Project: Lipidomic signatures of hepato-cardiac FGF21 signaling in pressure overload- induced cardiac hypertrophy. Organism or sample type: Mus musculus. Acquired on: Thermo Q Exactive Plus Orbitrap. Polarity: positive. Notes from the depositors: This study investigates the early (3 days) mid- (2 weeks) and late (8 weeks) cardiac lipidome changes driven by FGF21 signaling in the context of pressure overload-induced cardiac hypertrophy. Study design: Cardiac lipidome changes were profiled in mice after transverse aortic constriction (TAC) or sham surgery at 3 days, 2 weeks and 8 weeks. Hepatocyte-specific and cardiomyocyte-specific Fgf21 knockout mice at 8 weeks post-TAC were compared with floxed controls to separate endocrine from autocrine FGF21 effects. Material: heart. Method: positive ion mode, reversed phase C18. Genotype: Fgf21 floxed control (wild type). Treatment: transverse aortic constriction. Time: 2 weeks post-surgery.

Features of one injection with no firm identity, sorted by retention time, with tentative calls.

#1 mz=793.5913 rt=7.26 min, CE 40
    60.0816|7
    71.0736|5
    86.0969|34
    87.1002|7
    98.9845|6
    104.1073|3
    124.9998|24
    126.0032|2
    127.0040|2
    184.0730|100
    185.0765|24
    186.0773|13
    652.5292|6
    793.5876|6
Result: Probably PC O-38:6, C46H82NO7P, as [M+H]+. The selected precursor is its M+1 isotope peak. The spectrum may be mixed.

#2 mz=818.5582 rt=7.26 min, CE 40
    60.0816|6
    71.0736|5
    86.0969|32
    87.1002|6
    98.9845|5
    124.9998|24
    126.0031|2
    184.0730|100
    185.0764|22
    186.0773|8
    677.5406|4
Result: Small ions: 86.0969 C5H12N+, 60.0816 C3H10N+. The spectrum may be mixed.

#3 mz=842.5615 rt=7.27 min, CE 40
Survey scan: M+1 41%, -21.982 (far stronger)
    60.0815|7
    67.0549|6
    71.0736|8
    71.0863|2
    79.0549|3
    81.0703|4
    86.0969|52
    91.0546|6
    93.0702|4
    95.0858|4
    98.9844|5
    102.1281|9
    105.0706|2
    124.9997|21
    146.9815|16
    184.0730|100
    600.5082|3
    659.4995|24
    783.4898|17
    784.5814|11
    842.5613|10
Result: Best ion formula, uncertain: C47H82NNaO8P+. Class: Glycerophospholipids.
Fragment ions: 60.0815 = C3H10N+ | 67.0549 = C5H7+ | 81.0703 = C6H9+ | 86.0969 = C5H12N+ | 91.0546 = C7H7+ | 102.1281 = C6H16N+ | 146.9815 = C2H5NaO4P+ | 842.5613 = C47H82NNaO8P+ (precursor)

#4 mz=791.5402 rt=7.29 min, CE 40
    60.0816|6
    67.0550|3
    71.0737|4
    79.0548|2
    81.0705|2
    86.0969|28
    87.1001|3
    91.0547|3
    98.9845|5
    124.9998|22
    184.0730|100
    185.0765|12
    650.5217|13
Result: Best ion formula, uncertain: C45H77NO8P+. Class: Glycerophospholipids. The selected precursor is its M+1 isotope peak. The spectrum may be mixed.

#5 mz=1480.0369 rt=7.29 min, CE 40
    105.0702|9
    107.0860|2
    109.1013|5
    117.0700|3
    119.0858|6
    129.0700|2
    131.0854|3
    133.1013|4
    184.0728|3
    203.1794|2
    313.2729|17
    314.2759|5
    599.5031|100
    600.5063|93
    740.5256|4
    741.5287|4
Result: Best ion formula, uncertain: C82H149N2O16P2+. Another ion of the same compound would help confirm this. Much of the strong signal is not assigned to this ion.

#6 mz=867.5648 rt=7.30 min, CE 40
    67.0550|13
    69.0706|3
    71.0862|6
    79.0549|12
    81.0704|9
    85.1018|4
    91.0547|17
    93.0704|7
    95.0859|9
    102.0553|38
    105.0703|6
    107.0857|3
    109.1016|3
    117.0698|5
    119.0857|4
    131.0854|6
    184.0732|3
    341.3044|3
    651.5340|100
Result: Small ions: 131.0854 C10H11+, 117.0698 C9H9+, 105.0703 C8H9+, 102.0553 C4H8NO2+, 95.0859 C7H11+, 93.0704 C7H9+, 91.0547 C7H7+, 81.0704 C6H9+, 79.0549 C6H7+, 71.0862 C5H11+, 67.0550 C5H7+. Often a marker: 91.0547 (benzyl or tropylium); isomers are possible. The spectrum may be mixed.

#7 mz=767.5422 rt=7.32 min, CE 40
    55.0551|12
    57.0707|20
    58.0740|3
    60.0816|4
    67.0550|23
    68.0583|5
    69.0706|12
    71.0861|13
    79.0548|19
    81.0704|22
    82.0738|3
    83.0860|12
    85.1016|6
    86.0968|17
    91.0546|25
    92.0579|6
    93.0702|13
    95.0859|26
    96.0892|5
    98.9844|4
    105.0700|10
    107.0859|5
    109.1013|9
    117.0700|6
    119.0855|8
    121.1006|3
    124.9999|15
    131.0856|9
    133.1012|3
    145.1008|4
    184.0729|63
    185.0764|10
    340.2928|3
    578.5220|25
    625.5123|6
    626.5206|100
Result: The ion is C43H77NO8P+. Class: Glycerophospholipids. The selected precursor is its M+1 isotope peak. The spectrum may be mixed.

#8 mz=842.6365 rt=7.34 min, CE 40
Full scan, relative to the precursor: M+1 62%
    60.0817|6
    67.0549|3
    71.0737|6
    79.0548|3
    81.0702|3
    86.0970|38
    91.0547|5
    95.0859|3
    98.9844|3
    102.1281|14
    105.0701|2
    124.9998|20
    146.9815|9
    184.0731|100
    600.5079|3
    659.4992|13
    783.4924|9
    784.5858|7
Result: Small ions: 102.1281 C6H16N+, 86.0970 C5H12N+, 60.0817 C3H10N+.

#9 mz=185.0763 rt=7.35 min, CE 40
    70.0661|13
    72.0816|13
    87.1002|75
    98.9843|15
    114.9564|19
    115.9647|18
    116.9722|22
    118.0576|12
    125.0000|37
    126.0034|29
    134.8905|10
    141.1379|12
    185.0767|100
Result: The ion is C5H15NO4P+. The selected precursor is its M+1 isotope peak.

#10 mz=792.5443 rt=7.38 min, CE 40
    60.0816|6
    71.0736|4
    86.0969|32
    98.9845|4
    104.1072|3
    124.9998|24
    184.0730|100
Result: Best ion formula, uncertain: C45H77NO8P+. The spectrum may be mixed.

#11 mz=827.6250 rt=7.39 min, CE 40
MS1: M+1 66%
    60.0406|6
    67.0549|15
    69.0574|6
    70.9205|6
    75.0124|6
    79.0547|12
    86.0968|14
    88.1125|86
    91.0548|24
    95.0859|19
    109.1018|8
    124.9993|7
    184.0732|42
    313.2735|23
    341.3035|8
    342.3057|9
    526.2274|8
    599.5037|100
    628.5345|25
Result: Small ions: 109.1018 C8H13+, 95.0859 C7H11+, 91.0548 C7H7+, 88.1125 C5H14N+, 86.0968 C5H12N+, 79.0547 C6H7+, 67.0549 C5H7+. Often a marker: 91.0548 (benzyl or tropylium); isomers are possible.

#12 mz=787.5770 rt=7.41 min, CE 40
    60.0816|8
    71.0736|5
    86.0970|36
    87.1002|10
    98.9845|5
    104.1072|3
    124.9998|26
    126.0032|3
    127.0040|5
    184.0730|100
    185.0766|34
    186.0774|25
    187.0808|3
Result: Small ions: 86.0970 C5H12N+, 60.0816 C3H10N+. The spectrum may be mixed.

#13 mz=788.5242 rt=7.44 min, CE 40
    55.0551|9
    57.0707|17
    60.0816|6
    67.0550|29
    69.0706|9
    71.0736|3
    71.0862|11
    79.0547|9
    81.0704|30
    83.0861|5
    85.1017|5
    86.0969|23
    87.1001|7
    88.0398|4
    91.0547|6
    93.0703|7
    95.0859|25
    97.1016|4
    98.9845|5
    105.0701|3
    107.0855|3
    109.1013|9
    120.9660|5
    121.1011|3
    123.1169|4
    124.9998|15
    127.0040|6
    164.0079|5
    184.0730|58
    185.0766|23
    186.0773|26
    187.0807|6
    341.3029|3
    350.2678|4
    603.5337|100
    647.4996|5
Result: Best ion formula, uncertain: C43H76NNaO8P+. Another ion of the same compound would help confirm this. The spectrum may be mixed.
Fragment ions: 55.0551 = C4H7+ | 57.0707 = C4H9+ | 60.0816 = C3H10N+ | 67.0550 = C5H7+ | 69.0706 = C5H9+ | 71.0862 = C5H11+ | 79.0547 = C6H7+ | 81.0704 = C6H9+ | 83.0861 = C6H11+ | 85.1017 = C6H13+ | 86.0969 = C5H12N+ | 88.0398 = C3H6NO2+ | 91.0547 = C7H7+ | 93.0703 = C7H9+ | 95.0859 = C7H11+ | 109.1013 = C8H13+ | 127.0040 = C5H3O4+ | 164.0079 = C2H8NNaO4P+ | 186.0773 = C8H12NO4+

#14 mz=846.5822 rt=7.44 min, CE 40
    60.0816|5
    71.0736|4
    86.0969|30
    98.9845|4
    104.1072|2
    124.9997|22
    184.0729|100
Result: Tentatively CCCCCCCCCCCCCCCCC(=O)OC(COC(=O)CCCCCCC1C(O)CC(=O)C1C=CC(O)CCCCC)COP(=O)([O-])OCC[N+](C)(C)C or a related isomer (C45H84NO11P, [M+H]+). Class: Glycerophospholipids. The spectrum may be mixed.
Fragment ions: 60.0816 = C3H10N+ | 86.0969 = C5H12N+ | 98.9845 = H4O4P+ | 124.9997 = C2H6O4P+

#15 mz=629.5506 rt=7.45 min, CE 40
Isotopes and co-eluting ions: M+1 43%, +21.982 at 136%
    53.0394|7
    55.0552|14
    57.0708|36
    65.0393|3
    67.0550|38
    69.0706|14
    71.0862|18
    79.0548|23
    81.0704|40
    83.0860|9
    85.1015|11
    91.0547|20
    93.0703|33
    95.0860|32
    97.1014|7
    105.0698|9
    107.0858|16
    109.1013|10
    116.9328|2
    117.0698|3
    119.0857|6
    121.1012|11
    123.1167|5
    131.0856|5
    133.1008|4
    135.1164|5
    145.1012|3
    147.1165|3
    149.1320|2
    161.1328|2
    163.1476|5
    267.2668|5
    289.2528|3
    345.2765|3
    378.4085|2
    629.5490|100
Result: Best ion formula, uncertain: C41H73O4+.
Fragment ions: 53.0394 = C4H5+ | 55.0552 = C4H7+ | 57.0708 = C4H9+ | 65.0393 = C5H5+ | 67.0550 = C5H7+ | 69.0706 = C5H9+ | 71.0862 = C5H11+ | 79.0548 = C6H7+ | 81.0704 = C6H9+ | 83.0860 = C6H11+ | 85.1015 = C6H13+ | 91.0547 = C7H7+ | 93.0703 = C7H9+ | 95.0860 = C7H11+ | 97.1014 = C7H13+ | 105.0698 = C8H9+ | 107.0858 = C8H11+ | 109.1013 = C8H13+ | 117.0698 = C9H9+ | 119.0857 = C9H11+ | 121.1012 = C9H13+ | 123.1167 = C9H15+ | 131.0856 = C10H11+ | 133.1008 = C10H13+ | 135.1164 = C10H15+ | 145.1012 = C11H13+ | 147.1165 = C11H15+ | 149.1320 = C11H17+ | 161.1328 = C12H17+ | 163.1476 = C12H19+ | 289.2528 = C20H33O+ | 629.5490 = C41H73O4+ (precursor)
